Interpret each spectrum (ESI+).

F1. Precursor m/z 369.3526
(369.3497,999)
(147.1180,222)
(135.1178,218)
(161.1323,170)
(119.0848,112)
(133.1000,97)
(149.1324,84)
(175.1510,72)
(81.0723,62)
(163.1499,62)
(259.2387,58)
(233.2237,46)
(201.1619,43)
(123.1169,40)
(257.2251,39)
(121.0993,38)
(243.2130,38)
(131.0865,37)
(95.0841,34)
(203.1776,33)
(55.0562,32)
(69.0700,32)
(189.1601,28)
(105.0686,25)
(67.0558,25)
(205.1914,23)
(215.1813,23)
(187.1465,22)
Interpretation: Ion formula C27H45+; adduct and structure open. This scan alone may not settle the call. Observed at 10.5 min.
Annotated peaks: m/z 69.0700 C5H9+; m/z 105.0686 C8H9+; m/z 119.0848 C9H11+; m/z 123.1169 C9H15+; m/z 131.0865 C10H11+; m/z 133.1000 C10H13+; m/z 135.1178 C10H15+; m/z 149.1324 C11H17+; m/z 161.1323 C12H17+; m/z 257.2251 C19H29+; m/z 369.3497 C27H45+ (precursor)

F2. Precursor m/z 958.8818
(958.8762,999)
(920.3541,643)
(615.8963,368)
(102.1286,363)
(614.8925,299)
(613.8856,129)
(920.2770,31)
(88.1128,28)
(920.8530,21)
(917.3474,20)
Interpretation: Tentative composition C61H116NO6+. This scan alone may not settle the call. Some main peaks are unassigned, so the spectrum may be mixed. Observed at 10.5 min.

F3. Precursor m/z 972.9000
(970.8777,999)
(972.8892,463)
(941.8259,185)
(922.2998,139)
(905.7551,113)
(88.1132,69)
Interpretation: Tentative composition C62H118NO6+. This scan alone may not settle the call. Observed at 10.6 min.

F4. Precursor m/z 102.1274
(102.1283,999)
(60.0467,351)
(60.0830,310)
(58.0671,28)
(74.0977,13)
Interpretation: Tentative composition C6H16N+. Observed at 11.1 min.

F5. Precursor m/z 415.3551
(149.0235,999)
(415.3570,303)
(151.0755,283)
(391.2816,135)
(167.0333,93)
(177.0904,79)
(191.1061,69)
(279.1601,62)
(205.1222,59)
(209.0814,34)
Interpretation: Ion formula C28H47O2+; adduct and structure open. This scan alone may not settle the call. Some main peaks are unassigned, so the spectrum may be mixed. Observed at 11.2 min.

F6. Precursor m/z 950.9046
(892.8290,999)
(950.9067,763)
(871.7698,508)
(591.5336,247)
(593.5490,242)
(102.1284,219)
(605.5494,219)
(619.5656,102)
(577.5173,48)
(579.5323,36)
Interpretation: Tentative composition C60H120NO6+. Observed at 11.0 min.
Annotated peaks: m/z 593.5490 C38H73O4+; m/z 892.8290 C56H110NO6+ (loss of C4H10); m/z 950.9067 C60H120NO6+ (precursor)

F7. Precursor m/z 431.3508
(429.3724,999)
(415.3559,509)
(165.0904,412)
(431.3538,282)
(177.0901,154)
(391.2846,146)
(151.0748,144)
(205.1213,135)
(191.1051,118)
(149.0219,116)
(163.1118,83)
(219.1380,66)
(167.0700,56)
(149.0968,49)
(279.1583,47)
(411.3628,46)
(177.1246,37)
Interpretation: Tentative composition C28H47O3+. This scan alone may not settle the call. Observed at 11.2 min.

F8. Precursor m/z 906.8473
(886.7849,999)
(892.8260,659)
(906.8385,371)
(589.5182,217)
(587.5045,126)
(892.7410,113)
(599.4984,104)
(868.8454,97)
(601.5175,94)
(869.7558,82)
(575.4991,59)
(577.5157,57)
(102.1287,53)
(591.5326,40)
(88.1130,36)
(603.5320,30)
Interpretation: Tentative composition C57H112NO6+. This scan alone may not settle the call. Observed at 10.4 min.

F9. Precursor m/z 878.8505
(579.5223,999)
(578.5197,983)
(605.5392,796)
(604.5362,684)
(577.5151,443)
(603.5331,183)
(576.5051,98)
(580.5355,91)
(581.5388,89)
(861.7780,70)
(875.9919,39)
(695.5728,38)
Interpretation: Tentative composition C56H112NO5+. Some main peaks are unassigned, so the spectrum may be mixed. Observed at 10.7 min.

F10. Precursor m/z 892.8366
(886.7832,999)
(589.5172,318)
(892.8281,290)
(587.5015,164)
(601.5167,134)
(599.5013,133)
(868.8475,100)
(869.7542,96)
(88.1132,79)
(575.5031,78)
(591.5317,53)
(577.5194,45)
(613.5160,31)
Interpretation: Tentative composition C56H110NO6+. This scan alone may not settle the call. Some main peaks are unassigned, so the spectrum may be mixed. Observed at 10.4 min.

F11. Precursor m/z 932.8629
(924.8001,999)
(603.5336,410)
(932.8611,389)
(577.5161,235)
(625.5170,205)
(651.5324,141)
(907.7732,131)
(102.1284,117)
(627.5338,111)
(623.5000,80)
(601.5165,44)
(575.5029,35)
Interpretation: Ion formula C59H114NO6+; adduct and structure open. Some main peaks are unassigned, so the spectrum may be mixed. Observed at 10.5 min.

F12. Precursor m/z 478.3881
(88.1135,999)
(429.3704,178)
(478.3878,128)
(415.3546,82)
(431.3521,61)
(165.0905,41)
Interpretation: Tentative composition C29H52NO4+. Observed at 11.2 min.

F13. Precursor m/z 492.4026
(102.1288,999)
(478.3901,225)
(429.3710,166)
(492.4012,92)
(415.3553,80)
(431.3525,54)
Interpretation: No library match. Ranked ion formulas (unconfirmed): C30H54NO4+ 0.65. Top candidate: [M+H]+ of C30H53NO4. If C30H54NO4+: fragment formulas: 478.3901 C29H52NO4+, 431.3525 C28H47O3+, 429.3710 C29H49O2+, 415.3553 C28H47O2+, 102.1288 C6H16N+. Observed at 11.2 min.

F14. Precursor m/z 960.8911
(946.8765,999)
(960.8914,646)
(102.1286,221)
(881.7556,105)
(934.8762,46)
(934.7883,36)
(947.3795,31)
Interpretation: Tentative composition C61H118NO6+. Observed at 10.7 min.
Annotated peaks: m/z 934.8762 C59H116NO6+ (loss of C2H2); m/z 946.8765 C60H116NO6+ (loss of CH2); m/z 960.8914 C61H118NO6+ (precursor)

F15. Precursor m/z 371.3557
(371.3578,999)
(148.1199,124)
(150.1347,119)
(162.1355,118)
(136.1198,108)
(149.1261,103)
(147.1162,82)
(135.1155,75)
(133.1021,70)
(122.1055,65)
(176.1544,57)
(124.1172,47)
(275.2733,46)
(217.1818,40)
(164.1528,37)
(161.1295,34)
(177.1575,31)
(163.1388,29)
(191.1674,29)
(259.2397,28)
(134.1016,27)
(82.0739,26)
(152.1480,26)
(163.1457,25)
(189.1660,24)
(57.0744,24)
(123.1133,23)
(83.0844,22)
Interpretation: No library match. No confident formula. Low-mass fragments fit 147.1162 C11H15+, 133.1021 C10H13+, 83.0844 C6H11+. Observed at 10.6 min.

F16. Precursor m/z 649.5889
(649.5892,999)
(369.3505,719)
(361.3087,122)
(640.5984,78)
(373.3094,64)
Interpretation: A weak lead: CE 18:2, C45H76O2, [M+H]+. Observed at 10.8 min.
Annotated peaks: m/z 361.3087 C24H41O2+; m/z 369.3505 C27H45+; m/z 373.3094 C25H41O2+; m/z 649.5892 C45H77O2+ (precursor)

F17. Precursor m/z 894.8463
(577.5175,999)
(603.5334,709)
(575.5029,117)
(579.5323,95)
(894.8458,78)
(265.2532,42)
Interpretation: Ion formula C56H112NO6+; adduct and structure open. Some main peaks are unassigned, so the spectrum may be mixed. Observed at 10.6 min.

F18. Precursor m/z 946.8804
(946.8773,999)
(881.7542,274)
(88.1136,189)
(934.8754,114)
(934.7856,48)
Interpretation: Tentative composition C60H116NO6+. This scan alone may not settle the call. Observed at 10.7 min.

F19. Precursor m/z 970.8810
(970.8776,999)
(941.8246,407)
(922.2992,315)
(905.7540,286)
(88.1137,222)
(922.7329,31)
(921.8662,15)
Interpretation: Tentative composition C62H116NO6+. Some main peaks are unassigned, so the spectrum may be mixed. Observed at 10.6 min.

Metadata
Run type: pooled QC
Data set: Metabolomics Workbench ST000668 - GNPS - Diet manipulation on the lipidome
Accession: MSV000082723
